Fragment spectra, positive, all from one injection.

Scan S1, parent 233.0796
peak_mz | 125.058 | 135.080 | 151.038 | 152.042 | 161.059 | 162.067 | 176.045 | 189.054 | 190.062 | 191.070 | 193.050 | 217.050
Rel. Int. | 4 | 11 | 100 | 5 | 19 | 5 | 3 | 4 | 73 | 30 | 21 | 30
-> Ion formula probably C13H13O4+. RT = 2.9 min.
Peaks:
- 217.050 = C12H9O4+ loss of CH4
- 191.070 = C11H11O3+ loss of C2H2O
- 190.062 = C11H10O3+•
- 161.059 = C10H9O2+ loss of C3H4O2
- 151.038 = C8H7O3+ loss of C5H6O
- 135.080 = C9H11O+ loss of C4H2O3
Candidates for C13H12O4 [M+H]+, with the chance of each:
- Aloesone, CC(=O)Cc1cc(=O)c2c(C)cc(O)cc2o1: 0.06
- Cassiachromone, CC(=O)Cc1cc(O)cc2oc(C)cc(=O)c12: 0.05
- not listed: 0.89

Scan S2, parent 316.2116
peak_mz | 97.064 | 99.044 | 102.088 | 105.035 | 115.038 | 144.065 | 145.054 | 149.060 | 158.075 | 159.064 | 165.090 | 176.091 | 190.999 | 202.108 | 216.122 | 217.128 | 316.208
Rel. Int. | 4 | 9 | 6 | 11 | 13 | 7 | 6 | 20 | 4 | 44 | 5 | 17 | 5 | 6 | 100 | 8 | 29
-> Tentatively COC(=O)CCC(=O)OCCN1C(C)(C)CC(O)CC1(C)C or a related isomer (C16H29NO5, [M+H]+). RT = 1.2 min.
Peaks:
- 316.208 = precursor
- 216.122 = C10H18NO4+
- 176.091 = C7H14NO4+
- 165.090 = C10H13O2+
- 159.064 = C7H11O4+
- 149.060 = C9H9O2+
- 144.065 = C6H10NO3+
- 115.038 = C5H7O3+
- 99.044 = C5H7O2+
- 97.064 = C6H9O+
Candidates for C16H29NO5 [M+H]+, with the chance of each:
- COC(=O)CCC(=O)OCCN1C(C)(C)CC(O)CC1(C)C: 0.41
- C=C(CC(=O)OC)OOCCN1C(C)(C)CC(O)CC1(C)C: 0.07
- COC(=O)CCC(=O)OCCN1C(C)(C)CCC(O)C1(C)C: 0.05
- not listed: 0.47

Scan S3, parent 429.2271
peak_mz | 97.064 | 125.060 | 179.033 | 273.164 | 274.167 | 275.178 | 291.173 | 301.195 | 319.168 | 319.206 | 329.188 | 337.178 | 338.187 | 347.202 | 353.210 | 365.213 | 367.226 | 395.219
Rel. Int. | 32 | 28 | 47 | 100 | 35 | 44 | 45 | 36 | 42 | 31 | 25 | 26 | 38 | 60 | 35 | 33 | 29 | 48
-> Ion formula probably C25H33O6+. RT = 3.6 min.
Peaks:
- 367.226 = C24H31O3+ loss of CH2O3
- 353.210 = C23H29O3+ loss of C2H4O3
- 338.187 = C22H26O3+•
- 337.178 = C22H25O3+ loss of C3H8O3
- 329.188 = C24H25O+
- 319.168 = C22H23O2+
- 301.195 = C23H25+
- 291.173 = C21H23O+
- 275.178 = C21H23+
- 179.033 = C9H7O4+
- 125.060 = C7H9O2+
- 97.064 = C6H9O+

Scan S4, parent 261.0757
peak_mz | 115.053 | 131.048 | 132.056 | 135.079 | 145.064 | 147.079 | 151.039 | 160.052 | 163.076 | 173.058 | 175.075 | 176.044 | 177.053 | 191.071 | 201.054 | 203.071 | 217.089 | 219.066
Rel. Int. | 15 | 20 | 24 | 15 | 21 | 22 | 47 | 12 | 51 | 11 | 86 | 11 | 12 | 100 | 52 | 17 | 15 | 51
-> The ion is C14H13O5+. RT = 3.2 min.
Peaks:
- 201.054 = C12H9O3+ loss of C2H4O2
- 177.053 = C10H9O3+ loss of C4H4O2
- 175.075 = C11H11O2+ loss of C3H2O3
- 173.058 = C11H9O2+ loss of C3H4O3
- 160.052 = C10H8O2+•
- 151.039 = C8H7O3+
- 147.079 = C10H11O+
- 145.064 = C10H9O+
- 132.056 = C9H8O+•
- 131.048 = C9H7O+
- 115.053 = C9H7+
Candidates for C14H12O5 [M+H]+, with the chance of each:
- 8-acetyl-4-methyl-2-oxo-2H-chromen-7-yl acetate, CC(=O)Oc1ccc2c(C)cc(=O)oc2c1C(C)=O: 0.20
- (6-acetyl-4-methyl-2-oxochromen-7-yl) acetate, CC(=O)Oc1cc2oc(=O)cc(C)c2cc1C(C)=O: 0.10
- 2-(8-acetyl-4-methyl-2-oxochromen-7-yl)oxyacetaldehyde, CC(=O)c1c(OCC=O)ccc2c(C)cc(=O)oc12: 0.04
- not listed: 0.66

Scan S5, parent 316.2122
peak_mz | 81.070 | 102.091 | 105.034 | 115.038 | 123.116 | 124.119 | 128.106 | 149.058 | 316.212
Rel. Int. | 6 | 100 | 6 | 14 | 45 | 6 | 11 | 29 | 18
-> C16H30NO5+; most likely C16H29NO5 as [M+H]+. No structure assigned. RT = 2.1 min.
Peaks:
- 316.212 = precursor
- 149.058 = C9H9O2+
- 128.106 = C7H14NO+
- 123.116 = C9H15+
- 115.038 = C5H7O3+
- 105.034 = C7H5O+
- 102.091 = C5H12NO+
- 81.070 = C6H9+
Candidates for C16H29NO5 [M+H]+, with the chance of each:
- COC(=O)CCC(=O)OCCN1C(C)(C)CC(O)CC1(C)C: 0.21
- COC(=O)CCC(=O)OC1CC(C)(C)N(CCO)C(C)(C)C1 (in silico): 0.06
- not listed: 0.73

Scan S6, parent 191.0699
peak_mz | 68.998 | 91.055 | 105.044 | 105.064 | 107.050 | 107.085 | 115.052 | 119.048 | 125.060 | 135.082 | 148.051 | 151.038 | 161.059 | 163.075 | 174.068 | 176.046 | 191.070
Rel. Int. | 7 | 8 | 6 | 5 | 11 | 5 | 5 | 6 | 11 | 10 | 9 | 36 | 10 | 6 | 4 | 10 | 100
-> C11H11O3+; most likely C11H10O3 as [M+H]+. No structure assigned. Class: Benzopyrans. A better scan would help confirm this. RT = 3.0 min.
Peaks:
- 191.070 = precursor
- 176.046 = C10H8O3+•
- 163.075 = C10H11O2+ loss of CO
- 161.059 = C10H9O2+ loss of CH2O
- 151.038 = C8H7O3+ loss of C3H4
- 148.051 = C9H8O2+•
- 119.048 = C8H7O+ loss of C3H4O2
- 107.085 = C8H11+ loss of C3O3
- 107.050 = C7H7O+ loss of C4H4O2
Candidates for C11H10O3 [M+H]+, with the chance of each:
- Altechromone A, Cc1cc(=O)c2c(C)cc(O)cc2o1: 0.37
- 7-Hydroxy-3,5-dimethyl-1H-isochromen-1-one, Cc1cc2c(C)cc(O)cc2c(=O)o1: 0.05
- Cc1cc(O)c2c(=O)cc(C)oc2c1: 0.03
- not listed: 0.55

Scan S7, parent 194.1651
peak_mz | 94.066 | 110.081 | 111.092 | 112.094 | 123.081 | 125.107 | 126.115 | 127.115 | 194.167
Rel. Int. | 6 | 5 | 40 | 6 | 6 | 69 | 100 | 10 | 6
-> Ion formula probably C11H20N3+. The call may need more than this one scan. RT = 1.2 min.
Peaks:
- 125.107 = C7H13N2+ loss of C4H7N
- 111.092 = C6H11N2+ loss of C5H9N

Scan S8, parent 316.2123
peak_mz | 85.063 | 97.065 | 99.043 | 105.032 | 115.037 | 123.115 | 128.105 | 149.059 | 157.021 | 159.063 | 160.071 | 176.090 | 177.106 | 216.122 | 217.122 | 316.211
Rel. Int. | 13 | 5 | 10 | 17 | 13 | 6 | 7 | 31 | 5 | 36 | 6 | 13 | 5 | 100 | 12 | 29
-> Tentatively COC(=O)CCC(=O)OCCN1C(C)(C)CC(O)CC1(C)C (C16H29NO5, [M+H]+). A better scan would help confirm this. RT = 1.2 min.
Peaks:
- 316.211 = precursor
- 217.122 = C14H17O2+ loss of C2H13NO3
- 216.122 = C10H18NO4+
- 149.059 = C9H9O2+
- 105.032 = C7H5O+
- 99.043 = C5H7O2+
- 97.065 = C6H9O+
Candidates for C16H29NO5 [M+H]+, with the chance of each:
- COC(=O)CCC(=O)OCCN1C(C)(C)CC(O)CC1(C)C: 0.65
- C=C(CC(=O)OC)OOCCN1C(C)(C)CC(O)CC1(C)C: 0.03
- not listed: 0.32

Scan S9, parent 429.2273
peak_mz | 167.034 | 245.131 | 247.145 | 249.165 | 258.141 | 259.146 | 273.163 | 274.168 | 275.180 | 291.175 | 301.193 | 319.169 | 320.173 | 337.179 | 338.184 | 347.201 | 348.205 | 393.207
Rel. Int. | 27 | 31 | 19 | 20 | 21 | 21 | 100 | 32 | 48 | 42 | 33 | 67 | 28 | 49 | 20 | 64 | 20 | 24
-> Ion formula probably C25H33O6+. A better scan would help confirm this. RT = 3.5 min

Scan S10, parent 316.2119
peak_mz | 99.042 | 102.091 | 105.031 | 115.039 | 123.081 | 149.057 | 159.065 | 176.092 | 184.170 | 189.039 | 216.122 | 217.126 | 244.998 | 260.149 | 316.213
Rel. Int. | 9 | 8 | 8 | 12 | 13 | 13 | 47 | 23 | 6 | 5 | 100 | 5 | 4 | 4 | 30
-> Tentatively COC(=O)CCC(=O)OCCN1C(C)(C)CC(O)CC1(C)C (C16H29NO5, [M+H]+). RT = 1.3 min.
Peaks:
- 316.213 = precursor
- 260.149 = C12H22NO5+ loss of C4H8
- 216.122 = C10H18NO4+
- 184.170 = C11H22NO+
- 176.092 = C7H14NO4+
- 159.065 = C7H11O4+
- 115.039 = C5H7O3+
- 102.091 = C5H12NO+
Candidates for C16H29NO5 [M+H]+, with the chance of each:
- COC(=O)CCC(=O)OCCN1C(C)(C)CC(O)CC1(C)C: 0.53
- C=C(CC(=O)OC)OOCCN1C(C)(C)CC(O)CC1(C)C: 0.06
- COC(=O)CCC(=O)OCCN1C(C)(C)CCC(O)C1(C)C: 0.03
- not listed: 0.38

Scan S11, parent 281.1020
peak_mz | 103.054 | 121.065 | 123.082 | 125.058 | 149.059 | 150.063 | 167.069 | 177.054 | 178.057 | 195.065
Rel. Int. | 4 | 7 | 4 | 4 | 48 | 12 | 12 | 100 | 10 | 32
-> C14H17O6+; most likely C14H16O6 as [M+H]+. No structure assigned. RT = 3.4 min.
Peaks:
- 195.065 = C10H11O4+ loss of C4H6O2
- 177.054 = C10H9O3+
- 167.069 = C9H11O3+
- 149.059 = C9H9O2+
- 125.058 = C7H9O2+
- 121.065 = C8H9O+
Candidates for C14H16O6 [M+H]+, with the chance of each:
- Talarodioxadione, CC1Cc2cc(O)cc(O)c2C(=O)OC(C)CC(=O)O1: 0.32
- C=C(C)C(=O)OC12CC3CC(C1)OC(=O)C(C2)C(=O)O3: 0.04
- not listed: 0.64

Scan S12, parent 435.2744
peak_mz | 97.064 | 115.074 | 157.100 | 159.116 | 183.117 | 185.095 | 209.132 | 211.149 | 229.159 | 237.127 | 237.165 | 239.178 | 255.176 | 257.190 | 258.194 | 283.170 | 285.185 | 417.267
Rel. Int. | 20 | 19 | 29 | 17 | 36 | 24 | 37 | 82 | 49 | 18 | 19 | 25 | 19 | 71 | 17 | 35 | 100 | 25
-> Ion formula probably C25H39O6+. RT = 3.8 min.
Peaks:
- 285.185 = C19H25O2+
- 257.190 = C18H25O+
- 239.178 = C18H23+
- 237.127 = C17H17O+
- 229.159 = C16H21O+
- 209.132 = C16H17+
- 185.095 = C13H13O+
- 159.116 = C12H15+
- 157.100 = C12H13+
- 115.074 = C6H11O2+
- 97.064 = C6H9O+

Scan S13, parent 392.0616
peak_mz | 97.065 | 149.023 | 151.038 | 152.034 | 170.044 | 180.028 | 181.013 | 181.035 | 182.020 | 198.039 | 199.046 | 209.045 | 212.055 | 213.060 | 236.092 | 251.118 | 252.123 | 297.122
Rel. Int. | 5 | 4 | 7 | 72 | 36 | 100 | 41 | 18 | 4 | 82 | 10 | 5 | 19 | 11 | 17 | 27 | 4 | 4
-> By mass alone: 97.065 C6H9O+. Ranked ion formulas (unconfirmed): C18H18NO5S2+ 0.47. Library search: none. RT = 3.4 min

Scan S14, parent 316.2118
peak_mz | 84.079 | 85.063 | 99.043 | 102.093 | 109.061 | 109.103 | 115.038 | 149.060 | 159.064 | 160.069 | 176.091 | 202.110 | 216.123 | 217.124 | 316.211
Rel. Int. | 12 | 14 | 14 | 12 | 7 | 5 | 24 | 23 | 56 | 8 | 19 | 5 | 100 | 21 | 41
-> Tentatively COC(=O)CCC(=O)OCCN1C(C)(C)CC(O)CC1(C)C (C16H29NO5, [M+H]+). RT = 1.2 min.
Peaks:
- 316.211 = precursor
- 216.123 = C10H18NO4+
- 176.091 = C7H14NO4+
- 159.064 = C7H11O4+
- 115.038 = C5H7O3+
- 99.043 = C5H7O2+
Candidates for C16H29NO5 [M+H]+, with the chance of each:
- COC(=O)CCC(=O)OCCN1C(C)(C)CC(O)CC1(C)C: 0.52
- C=C(CC(=O)OC)OOCCN1C(C)(C)CC(O)CC1(C)C: 0.06
- COC(=O)CCC(=O)OCCN1C(C)(C)CCC(O)C1(C)C: 0.03
- not listed: 0.39

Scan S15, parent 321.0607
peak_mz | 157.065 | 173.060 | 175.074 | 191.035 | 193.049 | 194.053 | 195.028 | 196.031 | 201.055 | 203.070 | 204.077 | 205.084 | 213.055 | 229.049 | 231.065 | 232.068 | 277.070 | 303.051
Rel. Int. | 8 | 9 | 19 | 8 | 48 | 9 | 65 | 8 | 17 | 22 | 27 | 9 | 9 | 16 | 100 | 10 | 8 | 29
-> C15H13O8+; most likely C15H12O8 as [M+H]+. No structure assigned. RT = 3.3 min.
Peaks:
- 277.070 = C14H13O6+ loss of CO2
- 231.065 = C13H11O4+ loss of C2H2O4
- 229.049 = C13H9O4+ loss of C2H4O4
- 204.077 = C12H12O3+•
- 203.070 = C12H11O3+
- 195.028 = C9H7O5+
- 193.049 = C10H9O4+
- 175.074 = C11H11O2+
- 157.065 = C11H9O+

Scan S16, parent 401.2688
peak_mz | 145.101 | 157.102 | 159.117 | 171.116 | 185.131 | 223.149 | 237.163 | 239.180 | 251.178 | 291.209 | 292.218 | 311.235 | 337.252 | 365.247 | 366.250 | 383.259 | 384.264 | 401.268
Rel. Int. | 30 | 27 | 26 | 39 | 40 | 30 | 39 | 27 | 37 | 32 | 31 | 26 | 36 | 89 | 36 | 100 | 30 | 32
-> Ion formula probably C25H37O4+. RT = 3.8 min.
Peaks:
- 401.268 = precursor
- 365.247 = C25H33O2+ loss of 2 H2O
- 337.252 = C24H33O+ loss of CH2O2 + H2O
- 311.235 = C22H31O+ loss of C3H6O3
- 292.218 = C22H28+•
- 291.209 = C22H27+
- 251.178 = C19H23+
- 237.163 = C18H21+
- 185.131 = C14H17+
- 171.116 = C13H15+
- 159.117 = C12H15+
- 145.101 = C11H13+

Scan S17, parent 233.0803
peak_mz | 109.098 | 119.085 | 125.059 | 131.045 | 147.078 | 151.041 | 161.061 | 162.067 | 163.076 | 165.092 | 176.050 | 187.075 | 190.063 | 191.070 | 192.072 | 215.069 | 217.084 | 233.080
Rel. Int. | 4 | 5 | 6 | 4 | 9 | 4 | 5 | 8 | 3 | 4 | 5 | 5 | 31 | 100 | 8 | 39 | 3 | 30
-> C13H13O4+; most likely C13H12O4 as [M+H]+. No structure assigned. RT = 3.0 min.
Peaks:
- 233.080 = precursor
- 215.069 = C13H11O3+ loss of H2O
- 191.070 = C11H11O3+ loss of C2H2O
- 187.075 = C12H11O2+ loss of CH2O2
- 125.059 = C7H9O2+
- 119.085 = C9H11+
Candidates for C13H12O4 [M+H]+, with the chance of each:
- Cassiachromone, CC(=O)Cc1cc(O)cc2oc(C)cc(=O)c12: 0.05
- Aloesone, CC(=O)Cc1cc(=O)c2c(C)cc(O)cc2o1: 0.05
- not listed: 0.90

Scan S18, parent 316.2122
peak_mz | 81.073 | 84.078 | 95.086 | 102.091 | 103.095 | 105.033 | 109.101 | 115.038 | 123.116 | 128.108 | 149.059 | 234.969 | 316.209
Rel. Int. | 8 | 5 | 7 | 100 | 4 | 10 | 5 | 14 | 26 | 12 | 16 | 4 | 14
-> C16H30NO5+; most likely C16H29NO5 as [M+H]+. No structure assigned. RT = 2.2 min.
Peaks:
- 316.209 = precursor
- 149.059 = C9H9O2+
- 123.116 = C9H15+
- 115.038 = C5H7O3+
- 109.101 = C8H13+
- 105.033 = C7H5O+
- 102.091 = C5H12NO+
- 95.086 = C7H11+
Candidates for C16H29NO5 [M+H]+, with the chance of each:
- COC(=O)CCC(=O)OCCN1C(C)(C)CC(O)CC1(C)C: 0.11
- CC1(C)CC(OC(=O)CCCC(=O)O)CC(C)(C)N1CCO (in silico): 0.03
- COC(=O)CCC(=O)OC1CC(C)(C)N(CCO)C(C)(C)C1 (in silico): 0.03
- not listed: 0.83

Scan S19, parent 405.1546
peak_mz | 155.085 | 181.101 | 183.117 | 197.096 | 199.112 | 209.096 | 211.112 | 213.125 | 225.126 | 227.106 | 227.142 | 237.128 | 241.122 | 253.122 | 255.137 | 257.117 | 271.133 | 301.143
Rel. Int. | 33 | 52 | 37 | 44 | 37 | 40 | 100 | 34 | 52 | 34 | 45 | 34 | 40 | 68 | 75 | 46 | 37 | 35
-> By mass alone: 155.085 C12H11+. No formula scored well. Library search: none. RT = 3.3 min

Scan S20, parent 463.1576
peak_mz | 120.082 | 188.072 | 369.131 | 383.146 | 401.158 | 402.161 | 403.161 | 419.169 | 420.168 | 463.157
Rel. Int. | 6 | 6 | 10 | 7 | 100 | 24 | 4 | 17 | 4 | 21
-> Ion formula probably C21H28NaO10+. Another ion of the same compound would help confirm this. RT = 3.3 min

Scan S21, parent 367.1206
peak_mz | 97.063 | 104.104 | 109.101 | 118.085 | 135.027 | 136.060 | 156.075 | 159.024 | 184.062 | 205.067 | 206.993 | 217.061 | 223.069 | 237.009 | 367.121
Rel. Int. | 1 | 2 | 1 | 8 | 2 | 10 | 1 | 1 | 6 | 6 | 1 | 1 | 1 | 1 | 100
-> Possibly a dimer of the ion at 184.062. Neutral losses: C6H10O5 to 205.067. By mass alone: 109.101 C8H13+. No formula scored well. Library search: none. RT = 0.3 min

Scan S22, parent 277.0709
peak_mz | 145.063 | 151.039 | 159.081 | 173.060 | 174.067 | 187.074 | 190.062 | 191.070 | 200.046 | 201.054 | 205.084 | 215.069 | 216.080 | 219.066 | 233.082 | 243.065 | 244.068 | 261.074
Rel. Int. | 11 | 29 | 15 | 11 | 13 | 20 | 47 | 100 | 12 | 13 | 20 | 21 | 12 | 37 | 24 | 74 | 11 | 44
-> Ion formula probably C14H13O6+. RT = 2.8 min.
Peaks:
- 215.069 = C13H11O3+ loss of CH2O3
- 205.084 = C12H13O3+ loss of C2O3
- 201.054 = C12H9O3+ loss of C2H4O3
- 200.046 = C12H8O3+•
- 191.070 = C11H11O3+ loss of C3H2O3
- 190.062 = C11H10O3+•
- 187.074 = C12H11O2+ loss of C2H2O4
- 174.067 = C11H10O2+•
- 173.060 = C11H9O2+
- 145.063 = C10H9O+

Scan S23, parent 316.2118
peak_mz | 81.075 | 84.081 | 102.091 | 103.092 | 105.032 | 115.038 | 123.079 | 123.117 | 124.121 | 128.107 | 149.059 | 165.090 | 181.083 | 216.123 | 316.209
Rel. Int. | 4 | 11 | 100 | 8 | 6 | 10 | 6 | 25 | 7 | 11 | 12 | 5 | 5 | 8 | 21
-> C16H30NO5+; most likely C16H29NO5 as [M+H]+. No structure assigned. RT = 2.1 min.
Peaks:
- 316.209 = precursor
- 216.123 = C10H18NO4+
- 165.090 = C10H13O2+
- 149.059 = C9H9O2+
- 128.107 = C7H14NO+
- 123.117 = C9H15+
- 115.038 = C5H7O3+
- 102.091 = C5H12NO+
- 84.081 = C5H10N+
Candidates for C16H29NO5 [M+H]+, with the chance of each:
- COC(=O)CCC(=O)OCCN1C(C)(C)CC(O)CC1(C)C: 0.11
- CC1(C)CC(OC(=O)CCCC(=O)O)CC(C)(C)N1CCO (in silico): 0.03
- COC(=O)CCC(=O)OC1CC(C)(C)N(CCO)C(C)(C)C1 (in silico): 0.03
- not listed: 0.83

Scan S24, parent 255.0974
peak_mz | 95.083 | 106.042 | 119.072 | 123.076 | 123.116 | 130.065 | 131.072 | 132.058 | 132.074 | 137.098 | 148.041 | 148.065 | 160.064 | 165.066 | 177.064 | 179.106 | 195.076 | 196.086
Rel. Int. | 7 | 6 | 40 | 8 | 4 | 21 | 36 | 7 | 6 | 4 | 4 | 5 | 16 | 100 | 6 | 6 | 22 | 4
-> Neutral losses: C2H4O2 to 195.076. No formula scored well. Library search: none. RT = 1.4 min

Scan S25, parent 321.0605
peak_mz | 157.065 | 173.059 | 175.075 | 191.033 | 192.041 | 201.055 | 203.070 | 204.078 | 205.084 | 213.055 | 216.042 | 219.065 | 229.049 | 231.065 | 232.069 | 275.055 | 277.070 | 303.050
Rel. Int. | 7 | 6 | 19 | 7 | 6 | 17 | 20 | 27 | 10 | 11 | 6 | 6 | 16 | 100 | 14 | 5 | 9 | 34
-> Tentatively alternarian acid, COc1cc(O)c(C(=O)O)c(-c2c(C)cc(C(=O)O)oc2=O)c1 or a related isomer (C15H12O8, [M+H]+). RT = 3.3 min.
Peaks:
- 277.070 = C14H13O6+ loss of CO2
- 275.055 = C14H11O6+ loss of CH2O2
- 231.065 = C13H11O4+ loss of C2H2O4
- 229.049 = C13H9O4+ loss of C2H4O4
- 219.065 = C12H11O4+
- 213.055 = C13H9O3+
- 204.078 = C12H12O3+•
- 203.070 = C12H11O3+
- 201.055 = C12H9O3+
- 191.033 = C10H7O4+
- 175.075 = C11H11O2+
- 173.059 = C11H9O2+
- 157.065 = C11H9O+

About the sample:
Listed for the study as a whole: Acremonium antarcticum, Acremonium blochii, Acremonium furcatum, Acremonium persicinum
MS platform: impact HD
Preparation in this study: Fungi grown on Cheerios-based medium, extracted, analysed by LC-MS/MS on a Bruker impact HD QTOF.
Medium: Cheerios-based medium
Method: LC-MS/MS, Bruker impact HD
Study: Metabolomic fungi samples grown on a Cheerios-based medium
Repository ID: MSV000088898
